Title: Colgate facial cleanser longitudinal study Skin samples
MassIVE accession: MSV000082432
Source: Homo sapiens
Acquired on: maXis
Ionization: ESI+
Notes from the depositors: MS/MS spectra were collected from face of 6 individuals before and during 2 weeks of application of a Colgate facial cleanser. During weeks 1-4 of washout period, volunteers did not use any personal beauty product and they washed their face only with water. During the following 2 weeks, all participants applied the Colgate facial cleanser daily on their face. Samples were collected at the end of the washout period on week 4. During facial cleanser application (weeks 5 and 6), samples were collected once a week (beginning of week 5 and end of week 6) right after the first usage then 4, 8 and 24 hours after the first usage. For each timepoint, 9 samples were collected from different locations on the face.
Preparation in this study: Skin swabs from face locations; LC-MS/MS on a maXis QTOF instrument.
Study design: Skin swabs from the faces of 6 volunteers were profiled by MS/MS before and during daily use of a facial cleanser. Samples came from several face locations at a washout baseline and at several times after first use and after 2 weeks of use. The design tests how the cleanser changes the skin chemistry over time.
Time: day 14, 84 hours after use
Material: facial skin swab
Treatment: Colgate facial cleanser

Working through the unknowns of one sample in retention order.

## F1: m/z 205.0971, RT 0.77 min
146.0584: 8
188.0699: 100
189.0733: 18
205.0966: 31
[M+H]+ of C11H12N2O2; a weak lead is Tryptophan, NC(Cc1c[nH]c2ccccc12)C(=O)O or something close to it. This scan alone may not settle the call. Confidence 0.62.
Peak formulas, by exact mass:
  188.0699 = C11H10NO2+ (loss of NH3)
  205.0966 = C11H13N2O2+ precursor
Possible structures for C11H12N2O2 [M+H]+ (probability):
  Tryptophan, NC(Cc1c[nH]c2ccccc12)C(=O)O (0.41)
  2-(1H-indol-3-ylmethylamino)acetic acid, O=C(O)CNCc1c[nH]c2ccccc12 (0.09)
  other (0.50)

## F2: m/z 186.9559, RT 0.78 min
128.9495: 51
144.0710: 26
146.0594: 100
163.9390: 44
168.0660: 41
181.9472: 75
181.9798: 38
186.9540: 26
Reads as inorganic or metal-containing ion. This scan alone may not settle the call. Confidence 0.78.

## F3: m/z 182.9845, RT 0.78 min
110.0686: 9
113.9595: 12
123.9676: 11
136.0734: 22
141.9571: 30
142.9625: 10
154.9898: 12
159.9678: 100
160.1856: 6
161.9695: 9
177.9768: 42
Reads as inorganic or metal-containing ion. Confidence 0.80.

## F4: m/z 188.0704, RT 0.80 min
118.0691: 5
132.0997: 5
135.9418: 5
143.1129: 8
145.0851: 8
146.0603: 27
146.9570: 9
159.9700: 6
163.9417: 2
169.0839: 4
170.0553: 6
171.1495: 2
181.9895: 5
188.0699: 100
The ion is C11H10NO2+.

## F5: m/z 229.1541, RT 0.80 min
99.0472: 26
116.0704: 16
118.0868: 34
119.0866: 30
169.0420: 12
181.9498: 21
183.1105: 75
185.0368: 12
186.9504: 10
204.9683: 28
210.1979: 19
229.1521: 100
Fragments with one fitting formula: 118.0868 C5H12NO2+, 116.0704 C5H10NO2+. No formula scored well. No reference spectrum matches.

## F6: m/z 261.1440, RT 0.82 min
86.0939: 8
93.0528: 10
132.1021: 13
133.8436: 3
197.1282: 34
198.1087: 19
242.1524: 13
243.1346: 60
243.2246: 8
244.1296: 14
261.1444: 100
Likely gamma-Glutamylleucine, CC(C)CC(NC(=O)CCC(N)C(=O)O)C(=O)O or a close isomer (C11H20N2O5, [M+H]+). Class: Carboxylic acids and derivatives. This scan alone may not settle the call. Confidence 0.70.
Peak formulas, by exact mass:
  132.1021 = C6H14NO2+
  197.1282 = C10H17N2O2+ (loss of CH2O2 + H2O)
  243.1346 = C11H19N2O4+ (loss of H2O)
  261.1444 = C11H21N2O5+ precursor
Possible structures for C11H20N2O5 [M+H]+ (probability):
  gamma-Glutamylleucine, CC(C)CC(NC(=O)CCC(N)C(=O)O)C(=O)O (0.38)
  2-[[(4S)-4-amino-4-carboxybutanoyl]amino]hexanoic acid, CCCCC(NC(=O)CCC(N)C(=O)O)C(=O)O (0.06)
  gamma-Glu-Ile, CCC(C)C(NC(=O)CCC(N)C(=O)O)C(=O)O (0.04)
  Glu-Leu, CC(C)CC(NC(=O)C(N)CCC(=O)O)C(=O)O (0.03)
  other (0.49)

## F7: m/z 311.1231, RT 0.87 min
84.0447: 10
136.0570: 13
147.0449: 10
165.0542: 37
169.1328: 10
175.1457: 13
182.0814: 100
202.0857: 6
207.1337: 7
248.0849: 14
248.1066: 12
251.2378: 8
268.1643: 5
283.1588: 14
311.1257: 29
Likely Glutamyltyrosine, NC(CCC(=O)NC(Cc1ccc(O)cc1)C(=O)O)C(=O)O or a close isomer (C14H18N2O6, [M+H]+). Class: Carboxylic acids and derivatives. This scan alone may not settle the call. Confidence 0.70.
Peak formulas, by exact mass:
  84.0447 = C4H6NO+
  147.0449 = C9H7O2+
  165.0542 = C9H9O3+
  182.0814 = C9H12NO3+
  202.0857 = C12H12NO2+
  311.1257 = C14H19N2O6+ precursor
Possible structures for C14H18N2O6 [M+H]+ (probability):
  Glutamyltyrosine, NC(CCC(=O)NC(Cc1ccc(O)cc1)C(=O)O)C(=O)O (0.38)
  alpha-Glutamyl-Tyrosine, NC(CCC(=O)O)C(=O)NC(Cc1ccc(O)cc1)C(=O)O (0.17)
  NC(CCC(=O)NC(Cc1cccc(O)c1)C(=O)O)C(=O)O (in silico) (0.03)
  other (0.42)

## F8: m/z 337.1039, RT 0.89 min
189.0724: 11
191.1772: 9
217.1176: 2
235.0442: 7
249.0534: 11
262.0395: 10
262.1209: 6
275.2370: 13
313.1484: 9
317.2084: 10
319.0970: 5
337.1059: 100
The ion is C18H18NaO5+. Another ion of the same compound would help confirm this.

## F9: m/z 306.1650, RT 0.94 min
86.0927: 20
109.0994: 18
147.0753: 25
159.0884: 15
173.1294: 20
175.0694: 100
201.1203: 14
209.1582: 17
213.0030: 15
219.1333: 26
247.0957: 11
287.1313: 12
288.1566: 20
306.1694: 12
Tentative composition C12H24N3O6+. Much of the strong signal is not assigned to this ion.

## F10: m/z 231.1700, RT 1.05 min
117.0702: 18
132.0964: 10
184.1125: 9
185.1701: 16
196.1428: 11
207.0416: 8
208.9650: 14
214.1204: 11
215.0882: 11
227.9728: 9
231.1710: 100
Tentative composition C11H23N2O3+. This scan alone may not settle the call.

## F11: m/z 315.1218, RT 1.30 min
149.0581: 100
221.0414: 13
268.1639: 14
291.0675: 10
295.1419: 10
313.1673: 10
The ion is C18H19O5+. This scan alone may not settle the call. Much of the strong signal is not assigned to this ion.

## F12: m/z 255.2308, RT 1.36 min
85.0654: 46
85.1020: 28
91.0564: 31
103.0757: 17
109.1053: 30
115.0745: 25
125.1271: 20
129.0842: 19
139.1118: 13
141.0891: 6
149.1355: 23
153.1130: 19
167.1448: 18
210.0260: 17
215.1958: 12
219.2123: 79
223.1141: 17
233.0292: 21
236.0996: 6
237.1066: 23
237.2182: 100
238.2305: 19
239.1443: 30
C16H31O2+; most likely C16H30O2 as [M+H]+. No structure assigned.

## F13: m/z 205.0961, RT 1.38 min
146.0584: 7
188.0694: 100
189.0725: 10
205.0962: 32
[M+H]+ of C11H12N2O2, probably Tryptophan, NC(Cc1c[nH]c2ccccc12)C(=O)O. Class: Indoles and derivatives. Confidence 0.83.
Peak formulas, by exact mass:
  188.0694 = C11H10NO2+ (loss of NH3)
  205.0962 = C11H13N2O2+ precursor
Possible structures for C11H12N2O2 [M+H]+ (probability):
  Tryptophan, NC(Cc1c[nH]c2ccccc12)C(=O)O (0.83)
  other (0.17)

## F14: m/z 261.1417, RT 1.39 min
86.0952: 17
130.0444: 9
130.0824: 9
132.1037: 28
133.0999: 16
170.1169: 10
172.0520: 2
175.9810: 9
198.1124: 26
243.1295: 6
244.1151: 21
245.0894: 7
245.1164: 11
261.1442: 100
The ion is C11H21N2O5+. This scan alone may not settle the call.

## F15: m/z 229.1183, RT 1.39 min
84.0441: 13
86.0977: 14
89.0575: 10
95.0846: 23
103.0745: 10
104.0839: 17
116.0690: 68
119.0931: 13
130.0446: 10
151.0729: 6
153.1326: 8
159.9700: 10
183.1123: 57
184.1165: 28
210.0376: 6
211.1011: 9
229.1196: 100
C10H17N2O4+; most likely C10H16N2O4 as [M+H]+. No structure assigned.

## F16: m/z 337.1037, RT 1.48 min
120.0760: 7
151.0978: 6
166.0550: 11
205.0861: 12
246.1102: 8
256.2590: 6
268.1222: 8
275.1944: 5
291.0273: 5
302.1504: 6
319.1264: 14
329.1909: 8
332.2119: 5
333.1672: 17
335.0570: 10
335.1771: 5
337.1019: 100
The ion is C18H18NaO5+. Another ion of the same compound would help confirm this.
